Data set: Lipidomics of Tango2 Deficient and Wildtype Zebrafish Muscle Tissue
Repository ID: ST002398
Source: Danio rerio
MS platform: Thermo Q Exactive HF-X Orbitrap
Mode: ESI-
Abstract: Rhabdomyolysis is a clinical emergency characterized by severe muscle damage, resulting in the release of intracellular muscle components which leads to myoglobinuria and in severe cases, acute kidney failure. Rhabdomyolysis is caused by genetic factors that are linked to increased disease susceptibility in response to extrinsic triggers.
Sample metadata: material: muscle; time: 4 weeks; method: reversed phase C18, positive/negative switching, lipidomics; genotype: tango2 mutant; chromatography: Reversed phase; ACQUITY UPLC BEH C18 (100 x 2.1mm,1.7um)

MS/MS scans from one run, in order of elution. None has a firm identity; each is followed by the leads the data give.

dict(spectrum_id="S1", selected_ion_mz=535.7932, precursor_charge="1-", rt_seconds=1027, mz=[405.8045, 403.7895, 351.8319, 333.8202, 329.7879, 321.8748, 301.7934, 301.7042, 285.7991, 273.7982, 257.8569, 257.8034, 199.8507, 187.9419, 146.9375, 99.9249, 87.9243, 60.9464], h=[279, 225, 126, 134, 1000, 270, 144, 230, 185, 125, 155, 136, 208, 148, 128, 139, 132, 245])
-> Likely inorganic or metal-containing ion. Estimated probability 0.80.

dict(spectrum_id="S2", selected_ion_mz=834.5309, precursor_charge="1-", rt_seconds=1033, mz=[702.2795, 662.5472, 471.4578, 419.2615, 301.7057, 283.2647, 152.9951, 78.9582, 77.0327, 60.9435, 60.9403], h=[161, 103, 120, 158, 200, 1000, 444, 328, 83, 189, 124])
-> Best ion formula, uncertain: C46H77NO10P-.

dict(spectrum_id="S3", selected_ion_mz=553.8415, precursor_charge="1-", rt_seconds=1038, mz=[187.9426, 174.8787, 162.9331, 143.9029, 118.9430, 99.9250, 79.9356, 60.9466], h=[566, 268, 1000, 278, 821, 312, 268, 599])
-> Likely inorganic or metal-containing ion. Estimated probability 0.80.

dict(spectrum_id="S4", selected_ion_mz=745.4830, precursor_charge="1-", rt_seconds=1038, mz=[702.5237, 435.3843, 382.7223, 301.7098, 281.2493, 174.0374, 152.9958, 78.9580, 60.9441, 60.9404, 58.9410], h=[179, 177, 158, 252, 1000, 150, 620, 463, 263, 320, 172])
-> Tentatively the lipid PA 40:7 (C43H71O8P, [M-H]-). The spectrum may be mixed.

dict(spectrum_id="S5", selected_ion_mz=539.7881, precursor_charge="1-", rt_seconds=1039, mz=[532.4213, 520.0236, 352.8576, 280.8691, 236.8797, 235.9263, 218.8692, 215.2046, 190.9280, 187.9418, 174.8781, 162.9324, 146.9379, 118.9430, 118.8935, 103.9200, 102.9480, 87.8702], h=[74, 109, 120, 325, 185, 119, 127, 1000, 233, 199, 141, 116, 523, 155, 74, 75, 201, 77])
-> Likely inorganic or metal-containing ion. Estimated probability 0.80.

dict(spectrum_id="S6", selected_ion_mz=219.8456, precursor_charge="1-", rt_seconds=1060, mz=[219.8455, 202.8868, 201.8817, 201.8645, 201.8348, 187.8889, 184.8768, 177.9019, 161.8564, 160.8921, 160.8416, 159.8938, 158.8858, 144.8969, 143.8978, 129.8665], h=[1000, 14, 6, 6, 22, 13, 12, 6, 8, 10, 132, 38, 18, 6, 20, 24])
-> Likely inorganic or metal-containing ion. Estimated probability 0.80.

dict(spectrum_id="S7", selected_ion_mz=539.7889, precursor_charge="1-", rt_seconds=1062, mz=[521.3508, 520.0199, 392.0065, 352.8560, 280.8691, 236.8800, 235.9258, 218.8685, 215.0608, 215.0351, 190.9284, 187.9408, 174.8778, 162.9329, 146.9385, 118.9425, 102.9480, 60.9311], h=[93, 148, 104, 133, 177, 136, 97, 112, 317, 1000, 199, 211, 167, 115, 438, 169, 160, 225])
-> Likely inorganic or metal-containing ion. Estimated probability 0.65.

dict(spectrum_id="S8", selected_ion_mz=834.5305, precursor_charge="1-", rt_seconds=1077, mz=[743.5428, 522.4036, 513.3853, 419.2585, 283.2654, 219.0598, 152.9952, 142.0632, 78.9580, 62.9593], h=[86, 82, 74, 203, 1000, 376, 322, 80, 214, 73], ann=["C45H76O6P- loss of CHNO4", "", "", "C21H40O6P-", "C18H35O2-", "", "", "", "", ""])
-> Ion C46H77NO10P-, likely [M-H]- of C46H78NO10P; structure open. Class: Glycerophospholipids. Estimated probability 0.89.

dict(spectrum_id="S9", selected_ion_mz=804.5794, precursor_charge="1-", rt_seconds=1095, mz=[753.7275, 553.3044, 420.3285, 330.8641, 281.2495, 255.2336, 228.2386, 138.0247, 131.1543, 67.8922], h=[184, 158, 151, 155, 1000, 591, 162, 164, 141, 155], ann=["", "", "C29H42NO-", "", "C18H33O2-", "C16H31O2-", "", "", "", ""])
-> Tentatively the lipid PC 34:1 (C42H82NO8P, [M+HCOO]-). Estimated probability 0.53.

dict(spectrum_id="S10", selected_ion_mz=790.5411, precursor_charge="1-", rt_seconds=1107, mz=[721.9592, 536.5371, 419.2663, 399.1780, 327.2337, 255.2332, 65.0051], h=[606, 612, 654, 609, 1000, 957, 488], ann=["", "", "", "", "C22H31O2-", "C16H31O2-", ""])
-> Best ion formula, uncertain: C45H77NO8P-. Estimated probability 0.60.
Structure candidates for C45H78NO8P [M-H]-, most likely first: PE-NMe2(16:0/22:6(4Z,7Z,10Z,13Z,16Z,19Z)), CCC=CCC=CCC=CCC=CCC=CCC=CCCC(=O)OC(COC(=O)CCCCCCCCCCCCCCC)COP(=O)(O)OCCN(C)C: 17%; PE-NMe2(22:6(4Z,7Z,10Z,13Z,16Z,19Z)/16:0), CCC=CCC=CCC=CCC=CCC=CCC=CCCC(=O)OCC(COP(=O)(O)OCCN(C)C)OC(=O)CCCCCCCCCCCCCCC: 6%; not listed: 77%

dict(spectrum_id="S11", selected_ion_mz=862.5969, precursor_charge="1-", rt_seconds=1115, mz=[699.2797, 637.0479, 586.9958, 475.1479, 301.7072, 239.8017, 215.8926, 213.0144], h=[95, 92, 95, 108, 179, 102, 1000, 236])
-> Best ion formula, uncertain: C49H85NO9P-. Some main peaks are unassigned, so the spectrum may be mixed.

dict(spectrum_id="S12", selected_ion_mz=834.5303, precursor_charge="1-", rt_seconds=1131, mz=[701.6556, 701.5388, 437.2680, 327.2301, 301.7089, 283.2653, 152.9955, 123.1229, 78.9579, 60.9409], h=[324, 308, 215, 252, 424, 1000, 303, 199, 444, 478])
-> Best ion formula, uncertain: C46H77NO10P-.

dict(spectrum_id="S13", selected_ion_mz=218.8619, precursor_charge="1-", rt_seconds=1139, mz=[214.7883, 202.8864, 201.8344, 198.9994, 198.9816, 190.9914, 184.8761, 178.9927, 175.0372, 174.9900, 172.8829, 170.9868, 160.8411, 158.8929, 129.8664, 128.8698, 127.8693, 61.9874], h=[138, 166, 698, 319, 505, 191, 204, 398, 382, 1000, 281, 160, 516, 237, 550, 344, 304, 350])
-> Likely inorganic or metal-containing ion. Estimated probability 0.80.

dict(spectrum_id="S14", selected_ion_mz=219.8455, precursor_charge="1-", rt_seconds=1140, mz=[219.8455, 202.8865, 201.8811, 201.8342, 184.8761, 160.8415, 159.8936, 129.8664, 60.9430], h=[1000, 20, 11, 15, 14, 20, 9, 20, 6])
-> Likely inorganic or metal-containing ion. Estimated probability 0.80.

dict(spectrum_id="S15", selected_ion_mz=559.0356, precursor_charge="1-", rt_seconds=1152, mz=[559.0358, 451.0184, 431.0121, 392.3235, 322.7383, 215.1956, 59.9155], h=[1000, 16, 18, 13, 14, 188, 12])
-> Likely inorganic or metal-containing ion. This scan alone may not settle the call. Estimated probability 0.78.

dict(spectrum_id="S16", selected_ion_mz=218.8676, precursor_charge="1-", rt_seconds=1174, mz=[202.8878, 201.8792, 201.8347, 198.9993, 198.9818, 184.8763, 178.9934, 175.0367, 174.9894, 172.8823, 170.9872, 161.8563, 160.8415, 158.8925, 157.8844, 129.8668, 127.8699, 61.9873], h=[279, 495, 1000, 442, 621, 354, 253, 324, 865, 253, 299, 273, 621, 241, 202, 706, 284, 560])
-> Likely inorganic or metal-containing ion. Estimated probability 0.80. The spectrum may be mixed.

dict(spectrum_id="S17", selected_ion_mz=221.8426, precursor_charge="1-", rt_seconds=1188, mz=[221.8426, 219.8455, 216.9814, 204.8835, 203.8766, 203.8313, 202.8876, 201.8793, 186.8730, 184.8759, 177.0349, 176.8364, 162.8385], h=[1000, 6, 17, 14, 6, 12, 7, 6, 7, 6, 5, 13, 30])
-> Likely inorganic or metal-containing ion. Estimated probability 0.80.
